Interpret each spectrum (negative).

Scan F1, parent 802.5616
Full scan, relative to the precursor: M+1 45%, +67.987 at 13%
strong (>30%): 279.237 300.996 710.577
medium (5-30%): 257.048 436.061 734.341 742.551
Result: The ion is C43H81NO10P-. RT = 9.1 min Energy setting: 40.

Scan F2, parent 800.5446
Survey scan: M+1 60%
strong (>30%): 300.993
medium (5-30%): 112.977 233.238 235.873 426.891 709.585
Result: Ion formula probably C43H79NO10P-. RT = 9.1 min Energy setting: 40.

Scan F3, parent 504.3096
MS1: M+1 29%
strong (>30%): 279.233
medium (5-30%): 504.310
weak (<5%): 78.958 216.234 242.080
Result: The ion is C25H47NO7P-. This ion alone may not settle the call. RT = 9.1 min Energy setting: 40.

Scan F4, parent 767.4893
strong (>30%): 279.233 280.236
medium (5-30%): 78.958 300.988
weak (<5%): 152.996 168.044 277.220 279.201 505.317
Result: The ion is C42H72O10P-. The spectrum may be mixed. RT = 9.1 min Energy setting: 40.

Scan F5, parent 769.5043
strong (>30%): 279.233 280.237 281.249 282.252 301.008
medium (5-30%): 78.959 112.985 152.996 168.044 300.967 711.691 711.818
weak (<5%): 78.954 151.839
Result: The ion is C42H74O10P-. A better scan would help confirm this. The spectrum may be mixed. RT = 9.0 min Energy setting: 40.

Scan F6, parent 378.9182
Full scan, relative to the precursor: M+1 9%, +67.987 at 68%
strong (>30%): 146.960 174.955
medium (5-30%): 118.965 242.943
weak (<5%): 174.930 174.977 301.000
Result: Likely inorganic or metal-containing ion. RT = 9.1 min Energy setting: 40.

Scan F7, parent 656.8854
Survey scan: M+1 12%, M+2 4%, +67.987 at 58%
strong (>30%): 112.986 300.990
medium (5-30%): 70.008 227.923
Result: Likely inorganic or metal-containing ion. A better scan would help confirm this. RT = 9.0 min Energy setting: 40.

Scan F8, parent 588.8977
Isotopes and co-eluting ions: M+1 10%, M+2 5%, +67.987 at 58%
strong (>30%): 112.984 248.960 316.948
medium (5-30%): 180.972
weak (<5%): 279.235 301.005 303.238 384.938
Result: Likely inorganic or metal-containing ion. RT = 8.9 min Energy setting: 40.

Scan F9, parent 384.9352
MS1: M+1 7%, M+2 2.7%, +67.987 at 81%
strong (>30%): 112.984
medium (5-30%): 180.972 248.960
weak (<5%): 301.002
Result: Reads as salt cluster ion (C6O6F9Na2-). RT = 8.9 min Energy setting: 40.

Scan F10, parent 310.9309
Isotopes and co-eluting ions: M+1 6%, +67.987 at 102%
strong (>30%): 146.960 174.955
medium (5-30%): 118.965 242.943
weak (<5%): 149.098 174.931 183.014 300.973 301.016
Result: Likely inorganic or metal-containing ion. RT = 9.0 min Energy setting: 40.

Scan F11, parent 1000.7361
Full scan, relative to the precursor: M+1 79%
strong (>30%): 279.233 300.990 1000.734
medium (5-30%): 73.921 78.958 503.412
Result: Ion C59H103NO9P-, likely [M-H]- of C59H104NO9P; structure open. RT = 9.1 min Energy setting: 40.

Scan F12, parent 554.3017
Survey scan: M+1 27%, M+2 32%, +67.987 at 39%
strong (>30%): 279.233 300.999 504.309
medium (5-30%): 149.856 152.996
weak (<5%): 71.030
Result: Ion formula probably C26H50ClNO7P-. A better scan would help confirm this. RT = 9.0 min Energy setting: 40.

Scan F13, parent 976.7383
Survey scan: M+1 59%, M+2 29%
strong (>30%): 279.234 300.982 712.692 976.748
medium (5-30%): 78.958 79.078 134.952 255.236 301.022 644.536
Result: Ion formula probably C57H103NO9P-. A better scan would help confirm this. RT = 9.1 min Energy setting: 40.

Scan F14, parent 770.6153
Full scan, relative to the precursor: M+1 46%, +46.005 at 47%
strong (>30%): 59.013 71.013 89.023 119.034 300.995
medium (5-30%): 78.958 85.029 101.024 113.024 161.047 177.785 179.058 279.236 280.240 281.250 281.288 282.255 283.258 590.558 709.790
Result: Probably HexCer 38:1;O3, C44H85NO9, as [M-H]-. RT = 9.1 min Energy setting: 40.
Peaks:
59.013 = C2H3O2-
71.013 = C3H3O2-
85.029 = C4H5O2-
89.023 = C3H5O3-
101.024 = C4H5O3-
113.024 = C5H5O3-
119.034 = C4H7O4-
179.058 = C9H9NO3-•

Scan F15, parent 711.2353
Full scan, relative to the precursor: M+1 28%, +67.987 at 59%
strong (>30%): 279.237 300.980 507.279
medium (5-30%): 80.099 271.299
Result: Tentative formulas, best first: C33H45O13P2-, score 0.31. RT = 9.1 min Energy setting: 40.

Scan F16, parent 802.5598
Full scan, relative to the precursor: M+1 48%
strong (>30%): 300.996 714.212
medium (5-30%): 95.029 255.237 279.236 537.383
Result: The ion is C43H81NO10P-. A better scan would help confirm this. RT = 9.1 min Energy setting: 40.

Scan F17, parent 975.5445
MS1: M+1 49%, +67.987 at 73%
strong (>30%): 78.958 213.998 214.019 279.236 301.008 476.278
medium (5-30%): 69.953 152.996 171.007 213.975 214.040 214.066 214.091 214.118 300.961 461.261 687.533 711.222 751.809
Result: Probably PI 36:2, C45H83O13P, as [M+CF3COO]-. This ion alone may not settle the call. RT = 9.0 min Energy setting: 40.
Peaks:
78.958 = O3P-
214.019 = C9H8FO3P-•

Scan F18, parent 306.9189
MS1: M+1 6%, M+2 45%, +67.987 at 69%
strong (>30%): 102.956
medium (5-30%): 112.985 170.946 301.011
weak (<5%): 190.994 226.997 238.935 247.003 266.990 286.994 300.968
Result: Likely inorganic or metal-containing ion. RT = 9.1 min Energy setting: 40.

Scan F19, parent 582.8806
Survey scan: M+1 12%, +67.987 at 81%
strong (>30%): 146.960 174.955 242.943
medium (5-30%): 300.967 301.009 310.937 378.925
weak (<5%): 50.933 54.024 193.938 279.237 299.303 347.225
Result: Likely inorganic or metal-containing ion. RT = 9.1 min Energy setting: 40.

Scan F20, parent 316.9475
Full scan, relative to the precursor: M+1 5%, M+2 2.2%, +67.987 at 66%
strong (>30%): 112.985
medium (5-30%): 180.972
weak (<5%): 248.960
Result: Reads as salt cluster ion (C5HO6F6Na2-). RT = 9.1 min Energy setting: 40.

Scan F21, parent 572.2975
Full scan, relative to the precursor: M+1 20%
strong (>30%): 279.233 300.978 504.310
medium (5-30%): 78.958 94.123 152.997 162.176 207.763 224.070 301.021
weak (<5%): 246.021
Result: Ion formula probably C26H48NNaO9P-. This ion alone may not settle the call. RT = 9.1 min Energy setting: 40.

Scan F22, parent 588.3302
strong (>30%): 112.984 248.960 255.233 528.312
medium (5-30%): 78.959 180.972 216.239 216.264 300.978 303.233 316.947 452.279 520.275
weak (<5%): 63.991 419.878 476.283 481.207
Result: Ion formula probably C29H51NO9P-. This spectrum alone may not be enough to confirm it. The spectrum may be mixed. RT = 9.1 min Energy setting: 40.

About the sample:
Organism or sample type: Triticum aestivum
MS platform: Thermo Q Exactive HF-X Orbitrap
Preparation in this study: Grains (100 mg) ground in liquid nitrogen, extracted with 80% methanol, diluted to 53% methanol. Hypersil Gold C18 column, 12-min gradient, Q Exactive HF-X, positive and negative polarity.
Strain: Zhoumai 22
Material: grain
Method: negative polarity, C18
Extract: 80% methanol
This injection: cultivar: ZM22
Data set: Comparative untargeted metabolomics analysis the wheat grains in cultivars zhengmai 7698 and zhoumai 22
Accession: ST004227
